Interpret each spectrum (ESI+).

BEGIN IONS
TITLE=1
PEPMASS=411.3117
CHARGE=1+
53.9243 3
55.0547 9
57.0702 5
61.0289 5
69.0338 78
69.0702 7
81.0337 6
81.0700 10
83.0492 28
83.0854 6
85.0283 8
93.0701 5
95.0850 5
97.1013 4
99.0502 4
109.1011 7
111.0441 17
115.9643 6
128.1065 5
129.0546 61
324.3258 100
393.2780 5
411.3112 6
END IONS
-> Composition C24H43O5+; not identified further. Retention 7.2 min.
Peaks: 411.3112 precursor | 129.0546 C6H9O3+ | 111.0441 C6H7O2+ | 109.1011 C8H13+ | 97.1013 C7H13+ | 95.0850 C7H11+ | 93.0701 C7H9+ | 85.0283 C4H5O2+ | 83.0854 C6H11+ | 83.0492 C5H7O+ | 81.0700 C6H9+ | 81.0337 C5H5O+ | 69.0702 C5H9+ | 69.0338 C4H5O+ | 61.0289 C2H5O2+ | 57.0702 C4H9+ | 55.0547 C4H7+

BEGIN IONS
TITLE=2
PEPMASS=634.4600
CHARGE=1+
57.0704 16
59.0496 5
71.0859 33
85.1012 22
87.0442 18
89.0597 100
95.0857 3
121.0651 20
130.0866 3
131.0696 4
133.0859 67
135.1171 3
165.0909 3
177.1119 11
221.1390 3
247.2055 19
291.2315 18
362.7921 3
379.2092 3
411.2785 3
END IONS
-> Fragments with one fitting formula: 133.0859 C6H13O3+, 121.0651 C8H9O+, 89.0597 C4H9O2+, 87.0442 C4H7O2+, 85.1012 C6H13+, 71.0859 C5H11+, 59.0496 C3H7O+, 57.0704 C4H9+. No confident formula. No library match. Retention 6.8 min.

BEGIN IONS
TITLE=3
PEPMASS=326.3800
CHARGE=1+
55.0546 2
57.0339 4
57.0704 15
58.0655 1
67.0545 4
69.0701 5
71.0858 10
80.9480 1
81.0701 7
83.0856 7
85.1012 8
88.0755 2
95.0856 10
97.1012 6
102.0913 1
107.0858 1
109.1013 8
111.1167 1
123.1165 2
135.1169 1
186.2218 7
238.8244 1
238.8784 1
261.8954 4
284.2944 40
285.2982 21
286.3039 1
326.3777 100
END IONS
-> Fragments with one fitting formula: 123.1165 C9H15+, 109.1013 C8H13+, 97.1012 C7H13+, 95.0856 C7H11+, 85.1012 C6H13+, 83.0856 C6H11+, 81.0701 C6H9+, 71.0858 C5H11+, 69.0701 C5H9+, 67.0545 C5H7+, 57.0704 C4H9+, 57.0339 C3H5O+. No confident formula. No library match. Retention 8.0 min.

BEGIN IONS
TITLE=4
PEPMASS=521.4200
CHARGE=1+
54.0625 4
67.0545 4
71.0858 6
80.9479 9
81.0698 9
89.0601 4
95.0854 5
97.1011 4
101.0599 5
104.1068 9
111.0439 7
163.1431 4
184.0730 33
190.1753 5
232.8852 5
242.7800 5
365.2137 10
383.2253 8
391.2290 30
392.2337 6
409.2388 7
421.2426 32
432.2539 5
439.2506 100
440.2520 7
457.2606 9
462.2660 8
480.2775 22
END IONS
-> Fragments with one fitting formula: 111.0439 C6H7O2+, 104.1068 C5H14NO+, 81.0698 C6H9+, 71.0858 C5H11+. No confident formula. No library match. Retention 8.2 min.

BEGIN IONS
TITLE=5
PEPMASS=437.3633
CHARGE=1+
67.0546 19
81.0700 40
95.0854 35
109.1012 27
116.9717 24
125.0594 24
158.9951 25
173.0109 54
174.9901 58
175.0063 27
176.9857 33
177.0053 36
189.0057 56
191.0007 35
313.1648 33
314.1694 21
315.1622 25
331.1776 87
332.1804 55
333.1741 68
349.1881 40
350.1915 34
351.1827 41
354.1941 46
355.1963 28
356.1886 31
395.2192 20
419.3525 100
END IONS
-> Neutral losses: H2O to 419.3525. Fragments with one fitting formula: 125.0594 C7H9O2+, 109.1012 C8H13+, 95.0854 C7H11+, 81.0700 C6H9+, 67.0546 C5H7+. No confident formula. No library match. Retention 8.3 min.

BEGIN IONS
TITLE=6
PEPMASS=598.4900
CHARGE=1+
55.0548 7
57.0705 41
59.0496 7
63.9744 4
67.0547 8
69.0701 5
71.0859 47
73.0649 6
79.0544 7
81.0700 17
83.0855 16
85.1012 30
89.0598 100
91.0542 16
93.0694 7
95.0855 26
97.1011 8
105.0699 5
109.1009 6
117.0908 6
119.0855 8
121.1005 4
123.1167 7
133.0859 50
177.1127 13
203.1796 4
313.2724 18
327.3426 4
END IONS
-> Tentatively CCCCCCCCCCCCCCCOCCOCCOCCOCCOCCOCCOCCOCCO or a related isomer (C31H64O9, [M+NH4]+). Retention 8.2 min.
Ranked candidates for C31H64O9 [M+NH4]+: CCCCCCCCCCCCOCC(C)OCC(C)OCC(C)OCCOCCOCCOCCOCCO 20% | CCCCCCCCCCCCCCCOCCOCCOCCOCCOCCOCCOCCOCCO 12% | CCCCCCCCCCCCCOCC(C)OCC(C)OCCOCCOCCOCCOCCOCCO 6% | other 62%
Peaks: 203.1796 C15H23+ | 123.1167 C9H15+ | 121.1005 C9H13+ | 119.0855 C9H11+ | 117.0908 C6H13O2+ | 109.1009 C8H13+ | 105.0699 C8H9+ | 97.1011 C7H13+ | 95.0855 C7H11+ | 93.0694 C7H9+ | 91.0542 C7H7+ | 85.1012 C6H13+ | 83.0855 C6H11+ | 81.0700 C6H9+ | 79.0544 C6H7+ | 73.0649 C4H9O+ | 71.0859 C5H11+ | 69.0701 C5H9+ | 67.0547 C5H7+ | 59.0496 C3H7O+ | 57.0705 C4H9+ | 55.0548 C4H7+

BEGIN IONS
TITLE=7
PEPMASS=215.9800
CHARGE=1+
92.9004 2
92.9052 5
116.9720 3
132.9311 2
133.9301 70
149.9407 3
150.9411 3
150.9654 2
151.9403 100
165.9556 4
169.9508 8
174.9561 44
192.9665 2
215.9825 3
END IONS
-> Reads as inorganic or metal-containing ion. Retention 8.3 min.

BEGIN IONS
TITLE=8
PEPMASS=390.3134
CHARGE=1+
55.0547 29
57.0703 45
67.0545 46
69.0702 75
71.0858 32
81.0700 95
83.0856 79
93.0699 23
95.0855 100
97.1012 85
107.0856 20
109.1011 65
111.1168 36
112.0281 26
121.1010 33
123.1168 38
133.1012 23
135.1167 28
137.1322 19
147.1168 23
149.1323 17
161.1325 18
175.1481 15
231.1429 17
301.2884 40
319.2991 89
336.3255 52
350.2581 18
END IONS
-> Fragments with one fitting formula: 161.1325 C12H17+, 149.1323 C11H17+, 147.1168 C11H15+, 137.1322 C10H17+, 135.1167 C10H15+, 133.1012 C10H13+, 123.1168 C9H15+, 121.1010 C9H13+, 111.1168 C8H15+, 109.1011 C8H13+, 107.0856 C8H11+, 97.1012 C7H13+, 95.0855 C7H11+, 93.0699 C7H9+, 83.0856 C6H11+, 81.0700 C6H9+, 71.0858 C5H11+, 69.0702 C5H9+, 67.0545 C5H7+, 57.0703 C4H9+, 55.0547 C4H7+. No confident formula. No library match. Retention 7.7 min.

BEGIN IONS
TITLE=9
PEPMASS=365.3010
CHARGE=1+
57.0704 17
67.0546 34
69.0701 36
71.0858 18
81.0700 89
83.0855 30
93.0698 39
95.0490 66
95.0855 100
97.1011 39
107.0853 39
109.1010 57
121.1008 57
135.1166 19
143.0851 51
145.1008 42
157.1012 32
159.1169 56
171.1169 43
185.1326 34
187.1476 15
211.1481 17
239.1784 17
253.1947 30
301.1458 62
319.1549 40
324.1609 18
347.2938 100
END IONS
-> Fragments with one fitting formula: 159.1169 C12H15+, 157.1012 C12H13+, 145.1008 C11H13+, 143.0851 C11H11+, 135.1166 C10H15+, 121.1008 C9H13+, 109.1010 C8H13+, 107.0853 C8H11+, 97.1011 C7H13+, 95.0855 C7H11+, 95.0490 C6H7O+, 93.0698 C7H9+, 83.0855 C6H11+, 81.0700 C6H9+, 71.0858 C5H11+, 69.0701 C5H9+, 67.0546 C5H7+, 57.0704 C4H9+. No confident formula. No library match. Retention 7.5 min.

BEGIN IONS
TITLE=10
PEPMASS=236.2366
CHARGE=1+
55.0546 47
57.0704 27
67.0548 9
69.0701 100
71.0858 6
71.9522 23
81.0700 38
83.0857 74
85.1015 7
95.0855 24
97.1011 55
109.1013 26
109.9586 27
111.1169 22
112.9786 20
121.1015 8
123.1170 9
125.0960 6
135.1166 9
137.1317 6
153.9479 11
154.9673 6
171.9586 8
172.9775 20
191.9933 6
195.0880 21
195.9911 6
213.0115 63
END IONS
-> Best ion formula, uncertain: C16H30N+. Retention 7.3 min.
Peaks: 137.1317 C10H17+ (loss of C6H13N) | 135.1166 C10H15+ | 123.1170 C9H15+ | 121.1015 C9H13+ | 111.1169 C8H15+ | 109.1013 C8H13+ | 97.1011 C7H13+ | 95.0855 C7H11+ | 85.1015 C6H13+ | 83.0857 C6H11+ | 81.0700 C6H9+ | 71.0858 C5H11+ | 69.0701 C5H9+ | 67.0548 C5H7+ | 57.0704 C4H9+ | 55.0546 C4H7+

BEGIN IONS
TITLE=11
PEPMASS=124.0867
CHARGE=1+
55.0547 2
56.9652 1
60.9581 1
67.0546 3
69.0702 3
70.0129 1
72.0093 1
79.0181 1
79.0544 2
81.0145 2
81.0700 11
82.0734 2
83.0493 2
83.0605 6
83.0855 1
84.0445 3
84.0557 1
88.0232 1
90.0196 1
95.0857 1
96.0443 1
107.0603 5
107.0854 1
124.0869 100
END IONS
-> Composition C6H10N3+; not identified further. Retention 7.8 min.

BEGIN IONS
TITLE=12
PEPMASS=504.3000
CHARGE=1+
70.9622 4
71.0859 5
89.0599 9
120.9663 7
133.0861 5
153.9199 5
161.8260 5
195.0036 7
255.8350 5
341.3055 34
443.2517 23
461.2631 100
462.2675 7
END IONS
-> Fragments with one fitting formula: 133.0861 C6H13O3+, 89.0599 C4H9O2+, 71.0859 C5H11+. No confident formula. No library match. Retention 6.8 min.

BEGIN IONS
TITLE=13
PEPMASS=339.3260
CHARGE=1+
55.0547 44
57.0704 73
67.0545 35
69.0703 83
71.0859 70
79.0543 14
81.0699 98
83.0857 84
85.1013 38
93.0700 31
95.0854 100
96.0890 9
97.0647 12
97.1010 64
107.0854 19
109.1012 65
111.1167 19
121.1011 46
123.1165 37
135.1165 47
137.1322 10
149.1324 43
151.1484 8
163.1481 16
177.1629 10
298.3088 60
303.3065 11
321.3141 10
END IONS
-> Tentatively 8-hydroxydocosanoic acid, CCCCCCCCCCCCCCC(O)CCCCCCC(=O)O or a related isomer (C22H44O3, [M+H-H2O]+). Retention 8.3 min.
Peaks: 321.3141 C22H41O+ (loss of H2O) | 177.1629 C13H21+ | 163.1481 C12H19+ | 151.1484 C11H19+ | 149.1324 C11H17+ | 137.1322 C10H17+ | 135.1165 C10H15+ | 123.1165 C9H15+ | 121.1011 C9H13+ | 111.1167 C8H15+ | 109.1012 C8H13+ | 107.0854 C8H11+ | 97.1010 C7H13+ | 97.0647 C6H9O+ | 95.0854 C7H11+ | 93.0700 C7H9+ | 85.1013 C6H13+ | 83.0857 C6H11+ | 81.0699 C6H9+ | 79.0543 C6H7+ | 71.0859 C5H11+ | 69.0703 C5H9+ | 67.0545 C5H7+ | 57.0704 C4H9+ | 55.0547 C4H7+

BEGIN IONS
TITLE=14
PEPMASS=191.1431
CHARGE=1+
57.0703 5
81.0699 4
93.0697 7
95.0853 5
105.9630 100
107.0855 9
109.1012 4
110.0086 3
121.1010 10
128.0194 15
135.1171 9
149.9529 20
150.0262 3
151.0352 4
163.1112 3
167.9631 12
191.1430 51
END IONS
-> Best ion formula, uncertain: C13H19O+. Much of the strong signal is not assigned to this ion. Retention 6.9 min.

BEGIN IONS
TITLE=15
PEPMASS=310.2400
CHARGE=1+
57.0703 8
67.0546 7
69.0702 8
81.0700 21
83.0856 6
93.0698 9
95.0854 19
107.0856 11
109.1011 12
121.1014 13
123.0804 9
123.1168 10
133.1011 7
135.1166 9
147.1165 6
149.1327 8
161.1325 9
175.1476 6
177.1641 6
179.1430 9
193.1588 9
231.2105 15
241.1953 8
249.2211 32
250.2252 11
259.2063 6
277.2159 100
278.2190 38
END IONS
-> Fragments with one fitting formula: 109.1011 C8H13+, 107.0856 C8H11+, 95.0854 C7H11+, 93.0698 C7H9+, 83.0856 C6H11+, 81.0700 C6H9+, 69.0702 C5H9+, 67.0546 C5H7+, 57.0703 C4H9+. No confident formula. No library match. Retention 7.1 min.

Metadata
Sample origin: Mus musculus
Instrument: Q Exactive
Run details: extract: methanol-water (4:1); health: healthy; strain: C57BL/6N; method: C18 reverse phase, positive mode, Q Exactive; material: serum; treatment: control (no sleep deprivation)
Title: ONR Primary - plasma
